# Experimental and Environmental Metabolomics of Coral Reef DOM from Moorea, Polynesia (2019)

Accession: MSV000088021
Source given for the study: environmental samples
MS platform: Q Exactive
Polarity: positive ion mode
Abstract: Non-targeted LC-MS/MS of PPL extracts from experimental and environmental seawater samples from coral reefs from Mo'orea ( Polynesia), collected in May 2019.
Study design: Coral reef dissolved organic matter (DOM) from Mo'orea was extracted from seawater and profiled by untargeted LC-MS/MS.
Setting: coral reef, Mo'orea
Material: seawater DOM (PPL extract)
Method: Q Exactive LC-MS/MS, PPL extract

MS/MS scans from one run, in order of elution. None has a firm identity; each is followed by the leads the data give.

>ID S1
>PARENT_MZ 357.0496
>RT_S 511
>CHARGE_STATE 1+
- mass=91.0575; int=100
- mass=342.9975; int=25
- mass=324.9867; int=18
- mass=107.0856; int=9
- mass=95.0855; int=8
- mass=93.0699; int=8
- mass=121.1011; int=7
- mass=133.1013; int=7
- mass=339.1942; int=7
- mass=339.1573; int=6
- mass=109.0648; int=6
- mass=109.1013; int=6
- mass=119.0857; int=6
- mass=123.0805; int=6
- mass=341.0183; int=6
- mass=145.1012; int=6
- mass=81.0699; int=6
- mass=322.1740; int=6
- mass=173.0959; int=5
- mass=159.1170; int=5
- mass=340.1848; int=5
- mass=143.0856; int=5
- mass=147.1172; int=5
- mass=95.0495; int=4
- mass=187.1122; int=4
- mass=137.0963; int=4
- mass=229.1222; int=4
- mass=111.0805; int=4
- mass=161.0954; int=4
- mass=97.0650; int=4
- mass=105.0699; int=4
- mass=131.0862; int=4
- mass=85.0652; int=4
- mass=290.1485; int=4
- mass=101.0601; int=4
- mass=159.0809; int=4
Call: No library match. Ranked ion formulas (unconfirmed): C15H18ClN2O2S2+ (73% of fragment height); C12H13N4O7S+ (69% of fragment height). Small ions: 145.1012 C11H13+, 133.1013 C10H13+, 123.0805 C8H11O+, 121.1011 C9H13+, 119.0857 C9H11+, 109.1013 C8H13+, 109.0648 C7H9O+, 107.0856 C8H11+, 95.0855 C7H11+, 93.0699 C7H9+, 81.0699 C6H9+.

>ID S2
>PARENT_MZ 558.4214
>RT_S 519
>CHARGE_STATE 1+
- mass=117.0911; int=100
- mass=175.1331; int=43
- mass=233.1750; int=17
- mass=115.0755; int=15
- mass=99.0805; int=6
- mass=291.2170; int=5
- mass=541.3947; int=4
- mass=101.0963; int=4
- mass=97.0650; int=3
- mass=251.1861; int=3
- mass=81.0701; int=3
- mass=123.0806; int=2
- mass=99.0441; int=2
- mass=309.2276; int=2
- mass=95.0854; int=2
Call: [M+NH4]+ of C27H56O10; best candidate, uncertain: PPG (9), CC(O)COC(C)COC(C)COC(C)COC(C)COC(C)COC(C)COC(C)COC(C)CO. Likely class: Organooxygen compounds. Confidence 0.66.
Assigned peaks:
  99.0805 = C6H11O+
  115.0755 = C6H11O2+
  117.0911 = C6H13O2+
  175.1331 = C9H19O3+
  233.1750 = C12H25O4+
  291.2170 = C15H31O5+
Candidates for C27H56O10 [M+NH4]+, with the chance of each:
  PPG (9), CC(O)COC(C)COC(C)COC(C)COC(C)COC(C)COC(C)COC(C)COC(C)CO, p=0.66
  other, p=0.34

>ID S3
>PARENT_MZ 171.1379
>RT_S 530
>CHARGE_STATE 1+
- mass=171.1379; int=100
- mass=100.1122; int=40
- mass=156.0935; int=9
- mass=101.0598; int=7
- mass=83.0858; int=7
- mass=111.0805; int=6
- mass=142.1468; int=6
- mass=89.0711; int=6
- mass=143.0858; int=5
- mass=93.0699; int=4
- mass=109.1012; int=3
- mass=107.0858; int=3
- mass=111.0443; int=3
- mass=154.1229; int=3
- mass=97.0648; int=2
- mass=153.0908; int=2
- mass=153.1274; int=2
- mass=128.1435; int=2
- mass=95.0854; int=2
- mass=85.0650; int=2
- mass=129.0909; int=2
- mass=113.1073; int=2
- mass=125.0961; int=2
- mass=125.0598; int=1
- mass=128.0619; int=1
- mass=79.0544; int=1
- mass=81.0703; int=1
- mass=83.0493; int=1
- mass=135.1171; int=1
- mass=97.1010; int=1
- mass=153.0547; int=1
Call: C10H19O2+; most likely C10H18O2 as [M+H]+. No structure assigned.

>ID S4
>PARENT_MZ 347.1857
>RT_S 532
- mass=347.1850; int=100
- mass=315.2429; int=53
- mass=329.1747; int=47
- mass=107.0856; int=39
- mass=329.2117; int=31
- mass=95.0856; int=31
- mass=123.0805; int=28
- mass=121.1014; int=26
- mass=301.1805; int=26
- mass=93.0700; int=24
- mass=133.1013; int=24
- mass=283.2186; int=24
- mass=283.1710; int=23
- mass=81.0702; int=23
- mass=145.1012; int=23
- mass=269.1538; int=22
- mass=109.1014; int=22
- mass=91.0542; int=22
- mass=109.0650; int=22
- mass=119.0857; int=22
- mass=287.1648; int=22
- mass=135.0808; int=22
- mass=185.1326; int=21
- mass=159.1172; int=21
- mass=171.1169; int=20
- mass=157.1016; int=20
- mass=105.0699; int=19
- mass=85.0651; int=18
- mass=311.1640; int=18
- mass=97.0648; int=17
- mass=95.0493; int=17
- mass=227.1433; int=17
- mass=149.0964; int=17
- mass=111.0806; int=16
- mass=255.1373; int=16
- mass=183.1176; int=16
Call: The ion is C20H27O5+. Confidence 1.00.
Assigned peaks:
  81.0702 = C6H9+
  85.0651 = C5H9O+
  91.0542 = C7H7+
  93.0700 = C7H9+
  95.0493 = C6H7O+
  95.0856 = C7H11+
  97.0648 = C6H9O+
  105.0699 = C8H9+
  107.0856 = C8H11+
  109.0650 = C7H9O+
  109.1014 = C8H13+
  111.0806 = C7H11O+
  119.0857 = C9H11+
  121.1014 = C9H13+
  123.0805 = C8H11O+
  133.1013 = C10H13+
  135.0808 = C9H11O+
  145.1012 = C11H13+
  149.0964 = C10H13O+
  157.1016 = C12H13+
  159.1172 = C12H15+
  171.1169 = C13H15+
  183.1176 = C14H15+
  185.1326 = C14H17+
  227.1433 = C16H19O+
  255.1373 = C17H19O2+ loss of C3H8O3
  269.1538 = C18H21O2+ loss of C2H6O3
  287.1648 = C18H23O3+ loss of C2H4O2
  301.1805 = C19H25O3+ loss of CH2O2
  311.1640 = C20H23O3+ loss of 2 H2O
  329.1747 = C20H25O4+ loss of H2O
  347.1850 = precursor

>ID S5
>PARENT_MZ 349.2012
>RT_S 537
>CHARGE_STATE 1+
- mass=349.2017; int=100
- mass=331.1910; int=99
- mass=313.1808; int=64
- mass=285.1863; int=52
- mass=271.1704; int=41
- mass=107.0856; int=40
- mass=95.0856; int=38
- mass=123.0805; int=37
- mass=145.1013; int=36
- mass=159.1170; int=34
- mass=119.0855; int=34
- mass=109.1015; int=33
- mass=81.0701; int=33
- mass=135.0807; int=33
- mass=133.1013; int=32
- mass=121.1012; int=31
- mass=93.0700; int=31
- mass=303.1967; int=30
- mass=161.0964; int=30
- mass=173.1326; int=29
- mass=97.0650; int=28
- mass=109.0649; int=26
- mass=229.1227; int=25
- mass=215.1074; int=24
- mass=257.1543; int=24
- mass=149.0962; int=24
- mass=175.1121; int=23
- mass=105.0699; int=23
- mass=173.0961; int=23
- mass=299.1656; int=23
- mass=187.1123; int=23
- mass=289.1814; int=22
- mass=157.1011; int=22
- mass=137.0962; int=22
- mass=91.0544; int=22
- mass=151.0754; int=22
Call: C20H29O5+; most likely C20H28O5 as [M+H]+. No structure assigned. Confidence 0.88.
Assigned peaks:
  81.0701 = C6H9+
  91.0544 = C7H7+
  93.0700 = C7H9+
  95.0856 = C7H11+
  97.0650 = C6H9O+
  105.0699 = C8H9+
  107.0856 = C8H11+
  109.0649 = C7H9O+
  109.1015 = C8H13+
  119.0855 = C9H11+
  121.1012 = C9H13+
  123.0805 = C8H11O+
  133.1013 = C10H13+
  135.0807 = C9H11O+
  137.0962 = C9H13O+
  145.1013 = C11H13+
  149.0962 = C10H13O+
  151.0754 = C9H11O2+
  157.1011 = C12H13+
  159.1170 = C12H15+
  161.0964 = C11H13O+
  173.0961 = C12H13O+
  173.1326 = C13H17+
  175.1121 = C12H15O+
  187.1123 = C13H15O+
  215.1074 = C14H15O2+
  229.1227 = C15H17O2+
  257.1543 = C17H21O2+ loss of C3H8O3
  271.1704 = C18H23O2+ loss of C2H6O3
  303.1967 = C19H27O3+ loss of CH2O2
  313.1808 = C20H25O3+ loss of 2 H2O
  331.1910 = C20H27O4+ loss of H2O
  349.2017 = precursor

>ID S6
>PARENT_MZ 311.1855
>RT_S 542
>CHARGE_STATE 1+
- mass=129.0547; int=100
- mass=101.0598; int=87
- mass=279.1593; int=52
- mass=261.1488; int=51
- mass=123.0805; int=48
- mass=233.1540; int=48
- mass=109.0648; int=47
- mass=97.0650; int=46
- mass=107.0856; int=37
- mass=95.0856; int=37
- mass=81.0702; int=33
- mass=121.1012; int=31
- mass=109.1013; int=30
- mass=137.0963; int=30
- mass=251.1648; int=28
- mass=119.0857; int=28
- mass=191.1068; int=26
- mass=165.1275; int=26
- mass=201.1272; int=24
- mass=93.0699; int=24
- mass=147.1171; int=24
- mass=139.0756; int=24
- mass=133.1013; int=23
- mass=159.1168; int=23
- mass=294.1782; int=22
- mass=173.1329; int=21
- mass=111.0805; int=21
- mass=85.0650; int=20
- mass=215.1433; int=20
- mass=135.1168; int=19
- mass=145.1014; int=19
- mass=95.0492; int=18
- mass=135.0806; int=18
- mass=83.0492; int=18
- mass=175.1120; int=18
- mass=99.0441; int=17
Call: C17H27O5+; most likely C17H26O5 as [M+H]+. No structure assigned. Confidence 0.76.
Assigned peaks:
  81.0702 = C6H9+
  83.0492 = C5H7O+
  85.0650 = C5H9O+
  93.0699 = C7H9+
  95.0492 = C6H7O+
  95.0856 = C7H11+
  97.0650 = C6H9O+
  99.0441 = C5H7O2+
  101.0598 = C5H9O2+
  107.0856 = C8H11+
  109.0648 = C7H9O+
  109.1013 = C8H13+
  111.0805 = C7H11O+
  119.0857 = C9H11+
  121.1012 = C9H13+
  123.0805 = C8H11O+
  129.0547 = C6H9O3+
  133.1013 = C10H13+
  135.0806 = C9H11O+
  135.1168 = C10H15+
  137.0963 = C9H13O+
  139.0756 = C8H11O2+
  145.1014 = C11H13+
  147.1171 = C11H15+
  159.1168 = C12H15+
  165.1275 = C11H17O+
  173.1329 = C13H17+
  175.1120 = C12H15O+
  191.1068 = C12H15O2+
  201.1272 = C14H17O+
  215.1433 = C15H19O+ loss of C2H8O4
  233.1540 = C15H21O2+ loss of C2H6O3
  251.1648 = C15H23O3+ loss of C2H4O2
  261.1488 = C16H21O3+ loss of CH6O2
  279.1593 = C16H23O4+ loss of CH4O

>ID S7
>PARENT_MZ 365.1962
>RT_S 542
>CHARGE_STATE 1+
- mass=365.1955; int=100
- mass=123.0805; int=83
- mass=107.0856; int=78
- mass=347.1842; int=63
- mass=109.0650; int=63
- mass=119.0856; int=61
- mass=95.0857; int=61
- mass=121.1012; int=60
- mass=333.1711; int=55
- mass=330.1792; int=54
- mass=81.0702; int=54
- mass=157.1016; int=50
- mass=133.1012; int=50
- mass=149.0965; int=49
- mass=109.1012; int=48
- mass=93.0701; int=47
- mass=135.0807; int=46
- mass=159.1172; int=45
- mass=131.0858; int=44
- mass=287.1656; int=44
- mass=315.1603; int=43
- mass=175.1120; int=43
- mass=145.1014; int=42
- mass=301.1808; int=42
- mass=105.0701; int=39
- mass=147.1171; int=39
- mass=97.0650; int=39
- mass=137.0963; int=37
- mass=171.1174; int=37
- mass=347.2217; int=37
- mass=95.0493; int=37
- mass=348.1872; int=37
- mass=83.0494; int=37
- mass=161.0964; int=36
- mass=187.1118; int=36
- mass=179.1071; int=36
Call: C20H29O6+; most likely C20H28O6 as [M+H]+. No structure assigned. Confidence 0.83.
Assigned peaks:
  81.0702 = C6H9+
  83.0494 = C5H7O+
  93.0701 = C7H9+
  95.0493 = C6H7O+
  95.0857 = C7H11+
  97.0650 = C6H9O+
  105.0701 = C8H9+
  107.0856 = C8H11+
  109.0650 = C7H9O+
  109.1012 = C8H13+
  119.0856 = C9H11+
  121.1012 = C9H13+
  123.0805 = C8H11O+
  131.0858 = C10H11+
  133.1012 = C10H13+
  135.0807 = C9H11O+
  137.0963 = C9H13O+
  145.1014 = C11H13+
  147.1171 = C11H15+
  149.0965 = C10H13O+
  157.1016 = C12H13+
  159.1172 = C12H15+
  161.0964 = C11H13O+
  171.1174 = C13H15+
  175.1120 = C12H15O+
  179.1071 = C11H15O2+
  187.1118 = C13H15O+
  301.1808 = C19H25O3+ loss of CH2O2 + H2O
  315.1603 = C19H23O4+ loss of CH6O2
  333.1711 = C19H25O5+ loss of CH4O
  365.1955 = precursor

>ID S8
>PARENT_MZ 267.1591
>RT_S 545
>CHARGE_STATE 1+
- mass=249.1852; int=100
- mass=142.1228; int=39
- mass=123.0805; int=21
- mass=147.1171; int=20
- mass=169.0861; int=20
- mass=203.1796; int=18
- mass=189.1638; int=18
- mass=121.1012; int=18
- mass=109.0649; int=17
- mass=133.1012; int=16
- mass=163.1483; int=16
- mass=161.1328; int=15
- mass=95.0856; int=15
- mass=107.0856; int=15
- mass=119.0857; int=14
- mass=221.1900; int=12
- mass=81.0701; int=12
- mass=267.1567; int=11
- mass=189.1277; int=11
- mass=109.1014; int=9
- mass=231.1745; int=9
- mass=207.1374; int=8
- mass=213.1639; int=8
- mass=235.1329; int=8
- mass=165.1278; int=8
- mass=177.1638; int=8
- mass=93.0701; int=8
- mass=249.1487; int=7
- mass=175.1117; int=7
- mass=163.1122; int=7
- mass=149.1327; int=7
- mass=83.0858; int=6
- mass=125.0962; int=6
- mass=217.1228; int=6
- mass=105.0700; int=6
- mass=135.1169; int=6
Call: The ion is C15H23O4+. Confidence 0.98.
Assigned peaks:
  81.0701 = C6H9+
  83.0858 = C6H11+
  93.0701 = C7H9+
  95.0856 = C7H11+
  105.0700 = C8H9+
  107.0856 = C8H11+
  109.0649 = C7H9O+
  109.1014 = C8H13+
  119.0857 = C9H11+
  121.1012 = C9H13+
  123.0805 = C8H11O+
  125.0962 = C8H13O+
  133.1012 = C10H13+
  135.1169 = C10H15+
  147.1171 = C11H15+
  149.1327 = C11H17+
  161.1328 = C12H17+
  163.1122 = C11H15O+
  163.1483 = C12H19+
  165.1278 = C11H17O+
  169.0861 = C9H13O3+ loss of C6H10O
  175.1117 = C12H15O+ loss of C3H8O3
  177.1638 = C13H21+ loss of C2H2O4
  189.1277 = C13H17O+ loss of C2H6O3
  189.1638 = C14H21+ loss of CH2O4
  207.1374 = C13H19O2+ loss of C2H4O2
  217.1228 = C14H17O2+ loss of CH6O2
  235.1329 = C14H19O3+ loss of CH4O
  249.1487 = C15H21O3+ loss of H2O
  267.1567 = precursor

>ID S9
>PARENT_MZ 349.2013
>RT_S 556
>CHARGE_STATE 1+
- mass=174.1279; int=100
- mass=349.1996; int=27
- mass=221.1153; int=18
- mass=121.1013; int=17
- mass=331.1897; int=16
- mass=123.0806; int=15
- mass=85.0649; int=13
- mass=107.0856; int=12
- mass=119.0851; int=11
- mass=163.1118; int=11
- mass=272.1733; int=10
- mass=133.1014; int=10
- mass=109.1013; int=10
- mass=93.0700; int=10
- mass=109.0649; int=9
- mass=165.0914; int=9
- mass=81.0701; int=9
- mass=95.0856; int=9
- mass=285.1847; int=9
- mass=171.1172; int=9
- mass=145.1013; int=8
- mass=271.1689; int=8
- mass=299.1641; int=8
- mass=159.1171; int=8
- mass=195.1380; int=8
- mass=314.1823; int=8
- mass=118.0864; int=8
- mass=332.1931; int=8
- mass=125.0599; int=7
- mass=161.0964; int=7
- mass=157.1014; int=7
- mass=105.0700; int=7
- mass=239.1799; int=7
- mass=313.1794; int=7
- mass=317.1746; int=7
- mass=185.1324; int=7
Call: C20H29O5+; most likely C20H28O5 as [M+H]+. No structure assigned.

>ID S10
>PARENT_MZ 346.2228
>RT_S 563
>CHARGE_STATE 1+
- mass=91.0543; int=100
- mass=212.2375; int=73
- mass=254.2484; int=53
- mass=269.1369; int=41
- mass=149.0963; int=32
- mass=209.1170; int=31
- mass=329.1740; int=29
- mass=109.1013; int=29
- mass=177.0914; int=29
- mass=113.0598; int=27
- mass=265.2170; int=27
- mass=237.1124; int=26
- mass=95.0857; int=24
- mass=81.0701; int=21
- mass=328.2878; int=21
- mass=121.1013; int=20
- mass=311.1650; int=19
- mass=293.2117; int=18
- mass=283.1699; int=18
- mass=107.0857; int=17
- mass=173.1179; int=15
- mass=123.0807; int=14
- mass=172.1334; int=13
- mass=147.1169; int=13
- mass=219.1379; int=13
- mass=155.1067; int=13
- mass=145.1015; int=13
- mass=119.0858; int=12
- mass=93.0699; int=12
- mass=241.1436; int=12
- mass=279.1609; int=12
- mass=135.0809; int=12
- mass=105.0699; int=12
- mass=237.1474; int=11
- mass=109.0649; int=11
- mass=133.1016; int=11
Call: Tentative composition C17H32NO6+. Confidence 0.72.
Assigned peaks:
  81.0701 = C6H9+
  91.0543 = C7H7+
  93.0699 = C7H9+
  95.0857 = C7H11+
  105.0699 = C8H9+
  107.0857 = C8H11+
  109.0649 = C7H9O+
  109.1013 = C8H13+
  113.0598 = C6H9O2+
  119.0858 = C9H11+
  121.1013 = C9H13+
  123.0807 = C8H11O+
  133.1016 = C10H13+
  135.0809 = C9H11O+
  145.1015 = C11H13+
  147.1169 = C11H15+
  149.0963 = C10H13O+
  155.1067 = C9H15O2+
  172.1334 = C9H18NO2+
  173.1179 = C9H17O3+
  177.0914 = C11H13O2+
  212.2375 = C14H30N+
  219.1379 = C14H19O2+
  241.1436 = C13H21O4+

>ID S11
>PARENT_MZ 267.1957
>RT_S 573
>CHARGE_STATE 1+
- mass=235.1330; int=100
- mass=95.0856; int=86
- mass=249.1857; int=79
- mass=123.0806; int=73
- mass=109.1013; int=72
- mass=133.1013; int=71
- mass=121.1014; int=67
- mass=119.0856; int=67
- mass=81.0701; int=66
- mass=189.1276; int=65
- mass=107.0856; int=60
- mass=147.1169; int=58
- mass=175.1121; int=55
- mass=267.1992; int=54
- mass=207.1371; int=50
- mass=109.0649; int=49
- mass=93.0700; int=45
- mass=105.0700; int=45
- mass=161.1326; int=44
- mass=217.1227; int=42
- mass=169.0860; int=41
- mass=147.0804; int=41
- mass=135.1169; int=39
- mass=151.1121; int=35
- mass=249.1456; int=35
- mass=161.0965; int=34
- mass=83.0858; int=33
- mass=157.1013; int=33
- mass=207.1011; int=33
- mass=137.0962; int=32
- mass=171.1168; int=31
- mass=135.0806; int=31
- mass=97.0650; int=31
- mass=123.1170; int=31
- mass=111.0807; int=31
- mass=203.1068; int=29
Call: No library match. Formula: undetermined. Neutral losses: H2O to 249.1857. Small ions: 161.1326 C12H17+, 151.1121 C10H15O+, 147.1169 C11H15+, 137.0962 C9H13O+, 135.1169 C10H15+, 135.0806 C9H11O+, 133.1013 C10H13+, 123.1170 C9H15+, 123.0806 C8H11O+, 121.1014 C9H13+, 119.0856 C9H11+, 111.0807 C7H11O+, 109.1013 C8H13+, 109.0649 C7H9O+, 107.0856 C8H11+, 105.0700 C8H9+, 97.0650 C6H9O+, 95.0856 C7H11+, 93.0700 C7H9+, 83.0858 C6H11+, 81.0701 C6H9+.

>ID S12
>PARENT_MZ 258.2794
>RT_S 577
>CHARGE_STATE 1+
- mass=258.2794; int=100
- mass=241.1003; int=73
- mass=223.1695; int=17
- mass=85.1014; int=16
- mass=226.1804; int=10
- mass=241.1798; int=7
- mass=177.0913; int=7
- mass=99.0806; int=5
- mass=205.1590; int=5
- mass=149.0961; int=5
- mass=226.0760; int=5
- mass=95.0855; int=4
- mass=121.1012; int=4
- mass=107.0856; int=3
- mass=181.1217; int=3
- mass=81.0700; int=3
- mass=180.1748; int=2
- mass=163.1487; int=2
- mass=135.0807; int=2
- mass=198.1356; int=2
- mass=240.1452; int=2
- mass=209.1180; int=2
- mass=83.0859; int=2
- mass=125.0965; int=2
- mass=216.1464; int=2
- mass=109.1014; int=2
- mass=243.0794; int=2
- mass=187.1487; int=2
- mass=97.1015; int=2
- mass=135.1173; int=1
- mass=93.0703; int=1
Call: Tentative composition C16H36NO+. A better scan would help confirm this.

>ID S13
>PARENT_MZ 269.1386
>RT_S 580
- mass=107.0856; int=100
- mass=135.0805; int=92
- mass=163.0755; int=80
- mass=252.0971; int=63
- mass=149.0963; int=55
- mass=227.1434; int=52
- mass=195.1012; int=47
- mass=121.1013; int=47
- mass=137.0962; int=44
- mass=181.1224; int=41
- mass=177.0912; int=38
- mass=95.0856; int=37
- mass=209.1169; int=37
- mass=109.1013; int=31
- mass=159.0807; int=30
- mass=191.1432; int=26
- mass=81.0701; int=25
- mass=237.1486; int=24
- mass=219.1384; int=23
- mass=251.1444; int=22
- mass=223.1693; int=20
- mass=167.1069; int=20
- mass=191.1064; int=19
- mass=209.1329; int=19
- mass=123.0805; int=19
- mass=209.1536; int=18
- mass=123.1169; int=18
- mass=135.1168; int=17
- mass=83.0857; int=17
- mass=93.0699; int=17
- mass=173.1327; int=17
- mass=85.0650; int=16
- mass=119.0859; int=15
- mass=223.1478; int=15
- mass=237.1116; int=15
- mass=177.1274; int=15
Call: Tentative composition C14H21O5+. Confidence 0.83.
Assigned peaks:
  81.0701 = C6H9+
  83.0857 = C6H11+
  85.0650 = C5H9O+
  93.0699 = C7H9+
  95.0856 = C7H11+
  107.0856 = C8H11+
  109.1013 = C8H13+
  119.0859 = C9H11+
  121.1013 = C9H13+
  123.0805 = C8H11O+
  123.1169 = C9H15+
  135.0805 = C9H11O+
  135.1168 = C10H15+
  137.0962 = C9H13O+
  149.0963 = C10H13O+
  159.0807 = C11H11O+
  163.0755 = C10H11O2+
  167.1069 = C10H15O2+
  173.1327 = C13H17+ loss of CH4O5
  177.0912 = C11H13O2+ loss of C3H8O3
  177.1274 = C12H17O+ loss of C2H4O4
  181.1224 = C11H17O2+ loss of C3H4O3
  191.1064 = C12H15O2+ loss of C2H6O3
  191.1432 = C13H19O+ loss of CH2O4
  195.1012 = C11H15O3+ loss of C3H6O2
  209.1169 = C12H17O3+ loss of C2H4O2
  237.1116 = C13H17O4+ loss of CH4O
Candidates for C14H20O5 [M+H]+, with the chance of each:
  COC(=O)C1CC2(C)C(=O)C(C)C1CC2OC(C)=O, p=0.15
  COC(=O)CC=CCC1C(=O)CCC1CC(=O)OC, p=0.07
  COC(=O)C1CC(C)(C)C1(C=CC(C)=O)OC(C)=O, p=0.06
  other, p=0.72

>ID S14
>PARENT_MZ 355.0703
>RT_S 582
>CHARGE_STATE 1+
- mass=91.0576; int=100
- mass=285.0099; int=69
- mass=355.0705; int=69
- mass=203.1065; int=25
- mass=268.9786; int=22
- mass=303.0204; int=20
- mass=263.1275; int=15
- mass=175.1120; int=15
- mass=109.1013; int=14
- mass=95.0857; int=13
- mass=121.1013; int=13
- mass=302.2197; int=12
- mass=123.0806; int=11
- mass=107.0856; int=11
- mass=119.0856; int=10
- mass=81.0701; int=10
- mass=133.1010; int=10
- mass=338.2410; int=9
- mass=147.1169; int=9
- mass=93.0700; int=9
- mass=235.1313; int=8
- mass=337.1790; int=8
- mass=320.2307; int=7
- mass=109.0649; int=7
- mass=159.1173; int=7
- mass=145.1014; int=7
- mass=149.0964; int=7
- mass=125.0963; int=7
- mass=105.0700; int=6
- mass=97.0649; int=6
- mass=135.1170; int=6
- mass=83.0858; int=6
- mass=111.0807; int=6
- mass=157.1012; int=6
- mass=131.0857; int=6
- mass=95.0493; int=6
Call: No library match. Formula: undetermined. Small ions: 149.0964 C10H13O+, 147.1169 C11H15+, 145.1014 C11H13+, 135.1170 C10H15+, 133.1010 C10H13+, 131.0857 C10H11+, 125.0963 C8H13O+, 123.0806 C8H11O+, 121.1013 C9H13+, 119.0856 C9H11+, 111.0807 C7H11O+, 109.1013 C8H13+, 109.0649 C7H9O+, 107.0856 C8H11+, 105.0700 C8H9+, 97.0649 C6H9O+, 95.0857 C7H11+, 95.0493 C6H7O+, 93.0700 C7H9+, 83.0858 C6H11+, 81.0701 C6H9+.

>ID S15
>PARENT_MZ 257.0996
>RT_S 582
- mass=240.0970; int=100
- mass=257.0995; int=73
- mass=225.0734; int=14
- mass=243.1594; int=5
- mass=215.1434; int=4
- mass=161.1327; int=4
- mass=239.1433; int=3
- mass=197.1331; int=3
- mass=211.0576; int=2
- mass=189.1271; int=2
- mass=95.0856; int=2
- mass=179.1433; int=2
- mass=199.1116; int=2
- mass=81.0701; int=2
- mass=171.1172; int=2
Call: C16H17OS+; most likely C16H16OS as [M+H]+. No structure assigned. Confidence 0.88.
Assigned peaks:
  225.0734 = C15H13S+ loss of CH4O
  240.0970 = C16H16S+•
  257.0995 = precursor
Candidates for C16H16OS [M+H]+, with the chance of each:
  3-ethyl-8-methyl-6H-benzo[c]thiochromene 5-oxide, CCc1ccc2c(c1)S(=O)Cc1cc(C)ccc1-2, p=0.04
  2,9,9-trimethylthioxanthene 10-oxide, Cc1ccc2c(c1)C(C)(C)c1ccccc1S2=O, p=0.03
  CCc1ccc2c(c1)S(=O)c1cc(CC)ccc1-2 (in silico), p=0.03
  other, p=0.90
